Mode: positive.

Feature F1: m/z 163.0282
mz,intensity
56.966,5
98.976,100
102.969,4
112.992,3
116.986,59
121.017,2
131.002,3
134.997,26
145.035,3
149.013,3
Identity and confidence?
Reads as inorganic or metal-containing ion. (p = 0.80). It comes off at 24 s.

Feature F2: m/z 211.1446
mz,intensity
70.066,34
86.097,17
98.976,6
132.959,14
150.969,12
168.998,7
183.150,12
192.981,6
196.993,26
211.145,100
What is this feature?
[M+H]+ of C11H18N2O2; a weak lead is Cyclo(proline-leucine), CC(C)CC1NC(=O)C2CCCN2C1=O or something close to it. It comes off at 24 s.

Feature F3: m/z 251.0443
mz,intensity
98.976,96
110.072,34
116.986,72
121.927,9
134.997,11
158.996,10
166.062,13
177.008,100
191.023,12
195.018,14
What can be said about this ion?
Mass differences fit C2H4O2 to 191.023. Small ions: 110.072 C5H8N3+. Often a marker: 110.072 (histidine immonium); isomers are possible. It comes off at 24 s.

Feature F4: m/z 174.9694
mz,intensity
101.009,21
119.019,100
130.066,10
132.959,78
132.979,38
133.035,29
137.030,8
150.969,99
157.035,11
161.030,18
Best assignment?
Likely iron adduct ion: FeC4H7O4+. (p = 0.69). It comes off at 25 s.

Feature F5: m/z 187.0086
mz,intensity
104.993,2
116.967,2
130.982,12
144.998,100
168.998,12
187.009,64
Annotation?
Reads as inorganic or metal-containing ion. A better scan would help confirm this. (p = 0.78). It comes off at 25 s.

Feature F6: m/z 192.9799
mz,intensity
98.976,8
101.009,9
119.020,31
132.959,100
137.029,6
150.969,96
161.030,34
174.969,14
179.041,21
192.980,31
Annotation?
Likely iron adduct ion: FeC4H9O5+. (p = 0.91). It comes off at 25 s.

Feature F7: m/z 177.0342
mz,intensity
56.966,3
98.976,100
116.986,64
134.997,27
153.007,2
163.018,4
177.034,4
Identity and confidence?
Likely calcium adduct ion: CaC7H9N2O+. (p = 0.73). It comes off at 26 s.

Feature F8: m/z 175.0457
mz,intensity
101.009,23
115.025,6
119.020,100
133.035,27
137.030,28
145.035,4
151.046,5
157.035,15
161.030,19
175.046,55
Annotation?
Reads as inorganic or metal-containing ion. A better scan would help confirm this. (p = 0.78). It comes off at 35 s.

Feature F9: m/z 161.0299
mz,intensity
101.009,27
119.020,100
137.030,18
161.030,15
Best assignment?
Likely magnesium adduct ion: MgC4H9O5+. (p = 0.83). It comes off at 36 s.

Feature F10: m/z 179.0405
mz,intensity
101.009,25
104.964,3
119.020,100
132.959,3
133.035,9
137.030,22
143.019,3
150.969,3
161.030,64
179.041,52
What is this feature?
Mass differences fit H2O to 161.030, C2H2O to 137.030, C2H4O2 to 119.020. It comes off at 36 s.

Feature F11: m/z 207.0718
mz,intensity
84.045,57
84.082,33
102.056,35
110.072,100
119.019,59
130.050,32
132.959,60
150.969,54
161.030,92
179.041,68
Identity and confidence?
Mass differences fit C2H4 to 179.041, C2H6O to 161.030. It comes off at 37 s.

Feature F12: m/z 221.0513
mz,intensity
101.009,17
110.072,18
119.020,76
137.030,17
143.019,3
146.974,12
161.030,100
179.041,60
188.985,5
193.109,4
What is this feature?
Mass differences fit C2H2O to 179.041, C2H4O2 to 161.030. It comes off at 37 s.

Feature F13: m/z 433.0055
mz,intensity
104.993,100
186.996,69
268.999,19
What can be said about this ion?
Likely salt cluster ion: C10H15O10Na6+. (p = 0.87). It comes off at 39 s.

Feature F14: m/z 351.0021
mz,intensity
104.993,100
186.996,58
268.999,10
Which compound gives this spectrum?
Likely salt cluster ion: C8H12O8Na5+. (p = 0.97). It comes off at 39 s.

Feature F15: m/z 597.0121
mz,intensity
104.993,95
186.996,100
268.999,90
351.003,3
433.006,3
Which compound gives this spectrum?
Likely salt cluster ion: C14H21O14Na8+. (p = 0.94). It comes off at 39 s.

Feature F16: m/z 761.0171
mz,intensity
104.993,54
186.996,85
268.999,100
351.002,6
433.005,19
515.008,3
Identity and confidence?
Likely salt cluster ion: C18H27O18Na10+. (p = 0.85). It comes off at 40 s.

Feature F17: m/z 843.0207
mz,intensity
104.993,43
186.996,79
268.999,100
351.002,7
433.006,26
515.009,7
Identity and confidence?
Likely salt cluster ion: C20H30O20Na11+. (p = 0.67). It comes off at 41 s.

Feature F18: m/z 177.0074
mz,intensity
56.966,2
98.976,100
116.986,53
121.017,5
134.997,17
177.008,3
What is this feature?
Likely calcium adduct ion: CaC4H9O5+. (p = 0.91). It comes off at 41 s.

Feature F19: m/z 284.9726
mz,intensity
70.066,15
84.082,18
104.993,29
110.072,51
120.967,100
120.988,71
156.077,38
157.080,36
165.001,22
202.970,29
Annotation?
Reads as inorganic or metal-containing ion. A better scan would help confirm this. (p = 0.77). It comes off at 42 s.

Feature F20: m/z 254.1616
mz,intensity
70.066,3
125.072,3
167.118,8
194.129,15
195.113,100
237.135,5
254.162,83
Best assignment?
[M+H]+ of C11H19N5O2; a weak lead is Verpacamide A, NC(N)=NCCCC1NC(=O)C2CCCN2C1=O or something close to it. (p = 0.60). It comes off at 43 s.
Possible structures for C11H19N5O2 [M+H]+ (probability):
Verpacamide A, NC(N)=NCCCC1NC(=O)C2CCCN2C1=O 0.60
other 0.40
Peak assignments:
167.118: C9H15N2O+
194.129: C10H16N3O+
195.113: C10H15N2O2+
237.135: C11H17N4O2+
254.162: C11H20N5O2+ (precursor)

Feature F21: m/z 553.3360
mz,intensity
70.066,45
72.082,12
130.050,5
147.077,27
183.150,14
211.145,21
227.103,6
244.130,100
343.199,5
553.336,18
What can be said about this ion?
[M+H]+ of C26H44N6O7; a weak lead is CC(C)CC(N)C(=O)N1CCCC1C(=O)NC(C(=O)N1CCCC1C(=O)NC(CCC(N)=O)C(=O)O)C(C)C or something close to it. (p = 0.52). It comes off at 44 s.
Possible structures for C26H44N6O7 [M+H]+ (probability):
CC(C)CC(N)C(=O)N1CCCC1C(=O)NC(C(=O)N1CCCC1C(=O)NC(CCC(N)=O)C(=O)O)C(C)C 0.33
other 0.67
Peak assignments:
70.066: C4H8N+
72.082: C4H10N+
130.050: C5H8NO3+
147.077: C5H11N2O3+
183.150: C10H19N2O+
211.145: C11H19N2O2+
227.103: C10H15N2O4+
244.130: C10H18N3O4+
343.199: C15H27N4O5+
553.336: C26H45N6O7+ (precursor)

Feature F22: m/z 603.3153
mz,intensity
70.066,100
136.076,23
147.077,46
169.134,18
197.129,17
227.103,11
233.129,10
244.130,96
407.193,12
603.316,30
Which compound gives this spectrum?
[M+H]+ of C29H42N6O8; a weak lead is CC(C)C(N)C(=O)N1CCCC1C(=O)NC(Cc1ccc(O)cc1)C(=O)N1CCCC1C(=O)NC(CCC(N)=O)C(=O)O or something close to it. Class: Polypeptides. (p = 0.53). It comes off at 44 s.
Possible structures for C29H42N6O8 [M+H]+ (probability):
CC(C)C(N)C(=O)N1CCCC1C(=O)NC(Cc1ccc(O)cc1)C(=O)N1CCCC1C(=O)NC(CCC(N)=O)C(=O)O 0.46
other 0.54
Peak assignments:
70.066: C4H8N+
136.076: C8H10NO+
147.077: C5H11N2O3+
169.134: C9H17N2O+
197.129: C10H17N2O2+
227.103: C10H15N2O4+
233.129: C13H17N2O2+
244.130: C10H18N3O4+
407.193: C19H27N4O6+
603.316: C29H43N6O8+ (precursor)

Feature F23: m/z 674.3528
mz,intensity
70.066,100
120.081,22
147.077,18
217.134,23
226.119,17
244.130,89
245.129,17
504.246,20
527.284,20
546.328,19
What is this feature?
[M+H]+ of C32H47N7O9; a weak lead is CC(C)C(NC(=O)C(CO)NC(=O)C(CCC(N)=O)NC(=O)C1CCCN1C(=O)C1CCCN1C(=O)C(N)Cc1ccccc1)C(=O)O or something close to it. Class: Polypeptides. (p = 0.52). It comes off at 47 s.
Possible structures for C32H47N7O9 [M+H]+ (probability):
CC(C)C(NC(=O)C(CO)NC(=O)C(CCC(N)=O)NC(=O)C1CCCN1C(=O)C1CCCN1C(=O)C(N)Cc1ccccc1)C(=O)O 0.13
CC(N)C(=O)NC(C(=O)N1CCCC1C(=O)NC(Cc1ccc(O)cc1)C(=O)N1CCCC1C(=O)NC(CCC(N)=O)C(=O)O)C(C)C 0.05
CC(C)C(NC(=O)C1CCCN1C(=O)C(N)Cc1ccccc1)C(=O)NC(CO)C(=O)N1CCCC1C(=O)NC(CCC(N)=O)C(=O)O (in silico) 0.04
other 0.78
Peak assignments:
70.066: C4H8N+
120.081: C8H10N+
147.077: C5H11N2O3+
217.134: C13H17N2O+
226.119: C10H16N3O3+
244.130: C10H18N3O4+
245.129: C14H17N2O2+
504.246: C24H34N5O7+
527.284: C23H39N6O8+

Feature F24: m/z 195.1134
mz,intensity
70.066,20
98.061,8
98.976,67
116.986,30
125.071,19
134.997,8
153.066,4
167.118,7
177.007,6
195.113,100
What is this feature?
Ion C10H15N2O2+, likely [M+H]+ of C10H14N2O2; structure open. It comes off at 48 s.

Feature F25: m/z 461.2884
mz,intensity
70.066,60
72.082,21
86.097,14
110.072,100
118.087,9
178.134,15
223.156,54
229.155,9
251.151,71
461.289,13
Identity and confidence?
Best ion formula, uncertain: C23H37N6O4+. (p = 0.51). It comes off at 49 s.
Peak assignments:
70.066: C4H8N+
72.082: C4H10N+
86.097: C5H12N+
110.072: C5H8N3+
118.087: C5H12NO2+
178.134: C10H16N3+
223.156: C11H19N4O+
229.155: C11H21N2O3+
251.151: C12H19N4O2+
461.289: C23H37N6O4+ (precursor)

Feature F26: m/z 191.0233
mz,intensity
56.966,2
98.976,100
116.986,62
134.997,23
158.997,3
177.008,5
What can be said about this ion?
Likely calcium adduct ion: CaC5H11O5+. (p = 0.88). It comes off at 50 s.

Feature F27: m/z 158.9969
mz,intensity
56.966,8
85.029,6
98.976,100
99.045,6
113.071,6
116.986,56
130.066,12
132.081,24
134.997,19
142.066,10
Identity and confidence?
Reads as inorganic or metal-containing ion. (p = 0.80). It comes off at 51 s.

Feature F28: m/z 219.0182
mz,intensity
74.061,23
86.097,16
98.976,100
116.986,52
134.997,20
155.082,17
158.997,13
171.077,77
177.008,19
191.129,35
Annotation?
Reads as inorganic or metal-containing ion. A better scan would help confirm this. (p = 0.78). It comes off at 52 s.

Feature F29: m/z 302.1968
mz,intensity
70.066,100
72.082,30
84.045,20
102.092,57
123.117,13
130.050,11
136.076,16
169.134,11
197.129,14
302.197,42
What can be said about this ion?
Best ion formula, uncertain: C15H28NO5+. (p = 0.58). It comes off at 52 s.
Peak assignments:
70.066: C4H8N+
72.082: C4H10N+
84.045: C4H6NO+
102.092: C5H12NO+
123.117: C9H15+
130.050: C5H8NO3+
136.076: C8H10NO+
302.197: C15H28NO5+ (precursor)

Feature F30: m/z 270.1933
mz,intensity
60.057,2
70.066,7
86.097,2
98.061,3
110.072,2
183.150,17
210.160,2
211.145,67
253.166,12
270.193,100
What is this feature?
[M+H]+ of C12H23N5O2; a weak lead is cyclo(L-Leu-Arg), CC(C)CC1NC(=O)C(CCCNC(=N)N)NC1=O or something close to it. Class: Carboxylic acids and derivatives. (p = 0.52). It comes off at 53 s.
Possible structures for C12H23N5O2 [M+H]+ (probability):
cyclo(L-Leu-Arg), CC(C)CC1NC(=O)C(CCCNC(=N)N)NC1=O 0.25
CCC(C)C1NC(=O)C(CCCNC(=N)N)NC1=O (in silico) 0.07
other 0.68
Peak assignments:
70.066: C4H8N+
98.061: C5H8NO+
183.150: C10H19N2O+
211.145: C11H19N2O2+
253.166: C12H21N4O2+
270.193: C12H24N5O2+ (precursor)

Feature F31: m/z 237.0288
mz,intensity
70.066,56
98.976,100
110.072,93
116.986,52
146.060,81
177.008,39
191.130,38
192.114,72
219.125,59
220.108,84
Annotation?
Likely calcium adduct ion: CaC7H12NO4Na+. A better scan would help confirm this. (p = 0.75). It comes off at 54 s.

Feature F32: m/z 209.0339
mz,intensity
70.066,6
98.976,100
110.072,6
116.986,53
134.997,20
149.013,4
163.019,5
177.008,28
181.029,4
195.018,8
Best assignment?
Likely calcium adduct ion: CaC5H13O6+. (p = 0.86). It comes off at 54 s.

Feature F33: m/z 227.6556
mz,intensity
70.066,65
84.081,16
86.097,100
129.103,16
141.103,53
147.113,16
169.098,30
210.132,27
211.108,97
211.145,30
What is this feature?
Unassigned. It comes off at 54 s.

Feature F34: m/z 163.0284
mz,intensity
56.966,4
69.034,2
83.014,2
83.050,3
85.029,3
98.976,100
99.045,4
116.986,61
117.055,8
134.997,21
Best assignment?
Reads as inorganic or metal-containing ion. (p = 0.80). It comes off at 56 s.

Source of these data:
Species: Pseudomonas putida
Acquired on: Q Exactive
Preparation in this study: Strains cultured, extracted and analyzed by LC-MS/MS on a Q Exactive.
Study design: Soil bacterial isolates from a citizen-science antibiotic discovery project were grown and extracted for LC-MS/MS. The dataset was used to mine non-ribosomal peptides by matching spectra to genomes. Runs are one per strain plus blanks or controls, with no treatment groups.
Strain: 16YSM-E48
Data set: Tiny Earth JGI strains Batch 1
